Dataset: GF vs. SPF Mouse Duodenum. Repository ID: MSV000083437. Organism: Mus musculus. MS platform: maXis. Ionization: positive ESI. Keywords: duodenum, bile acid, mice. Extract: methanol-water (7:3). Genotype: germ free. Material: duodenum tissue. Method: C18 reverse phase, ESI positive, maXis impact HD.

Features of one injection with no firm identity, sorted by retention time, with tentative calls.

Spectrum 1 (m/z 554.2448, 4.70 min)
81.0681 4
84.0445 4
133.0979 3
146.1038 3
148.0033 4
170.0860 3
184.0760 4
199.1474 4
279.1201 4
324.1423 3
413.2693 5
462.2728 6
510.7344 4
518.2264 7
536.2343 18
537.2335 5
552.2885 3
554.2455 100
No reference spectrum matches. No formula scored well. Mass differences fit H2O to 536.2343. By mass alone: 84.0445 C4H6NO+.

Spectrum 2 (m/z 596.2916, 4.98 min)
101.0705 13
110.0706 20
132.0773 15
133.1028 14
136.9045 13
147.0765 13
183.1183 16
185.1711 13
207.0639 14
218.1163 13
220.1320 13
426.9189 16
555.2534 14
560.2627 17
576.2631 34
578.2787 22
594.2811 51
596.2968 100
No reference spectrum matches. No formula scored well. By mass alone: 147.0765 C5H11N2O3+, 110.0706 C5H8N3+, 101.0705 C4H9N2O+.

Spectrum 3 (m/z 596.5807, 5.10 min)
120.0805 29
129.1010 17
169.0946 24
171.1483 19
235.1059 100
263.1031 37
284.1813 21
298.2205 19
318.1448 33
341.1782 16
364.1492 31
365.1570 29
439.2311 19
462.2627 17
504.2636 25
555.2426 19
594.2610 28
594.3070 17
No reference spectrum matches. No formula scored well. By mass alone: 120.0805 C8H10N+.

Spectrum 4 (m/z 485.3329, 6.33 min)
84.0470 31
85.0996 15
101.0672 14
130.0493 75 C5H8NO3+
131.0521 15
147.0750 100
184.0695 14
191.0409 15 C4H7N4O5+
201.0872 26 C8H13N2O4+
201.1644 15 C15H21+
221.0768 16 C7H13N2O6+
240.2329 30 C15H30NO+
241.2348 20
268.2274 49 C16H30NO2+
313.1470 14
321.2436 15 C20H33O3+
321.2757 19 C16H37N2O4+
396.2624 19 C21H36N2O5+•
Tentative composition C24H45N4O6+.
Candidates for C24H44N4O6 [M+H]+, with the chance of each: CCCCCCCCCCCCCC(=O)NCC(=O)NC(C)C(=O)NC(CCC(N)=O)C(=O)O (0.19) | CCCCCCCCCCCCCC(=O)NC(C)C(=O)NCC(=O)NC(CCC(N)=O)C(=O)O (0.09) | CC(C)CCCCCCCCCC(=O)NC(C)C(=O)NC(C)C(=O)NC(CCC(N)=O)C(=O)O (in silico) (0.03) | other (0.69)

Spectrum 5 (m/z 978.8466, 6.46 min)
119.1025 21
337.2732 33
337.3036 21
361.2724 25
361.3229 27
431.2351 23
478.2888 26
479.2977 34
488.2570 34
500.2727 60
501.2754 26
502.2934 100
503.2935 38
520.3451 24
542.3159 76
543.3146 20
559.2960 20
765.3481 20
Ion formula C63H112NO6+; adduct and structure open.

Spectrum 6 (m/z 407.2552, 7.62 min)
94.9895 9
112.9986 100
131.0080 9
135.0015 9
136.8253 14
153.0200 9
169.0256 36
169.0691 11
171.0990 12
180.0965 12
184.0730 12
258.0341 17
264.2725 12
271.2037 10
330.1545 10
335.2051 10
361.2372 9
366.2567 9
Tentative composition C20H40O6P+. This ion alone may not settle the call.

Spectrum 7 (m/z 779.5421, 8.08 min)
86.0944 6
184.0712 11
265.2198 5
308.3004 5
311.6778 5
314.8901 5
321.2288 5
377.2694 10 C23H37O4+
401.2646 100 C23H38NaO4+
402.2705 59
403.2766 9
423.2787 6
427.2765 7
428.2253 5
439.2039 5
494.2085 5
597.4769 6
598.4988 6
Tentative composition C46H76NaO8+.

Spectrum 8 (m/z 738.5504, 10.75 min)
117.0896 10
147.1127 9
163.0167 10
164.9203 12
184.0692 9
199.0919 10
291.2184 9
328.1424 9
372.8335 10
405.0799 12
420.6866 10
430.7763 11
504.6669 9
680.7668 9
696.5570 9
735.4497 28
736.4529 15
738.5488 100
Tentative composition C40H77NNaO9+. This ion alone may not settle the call.
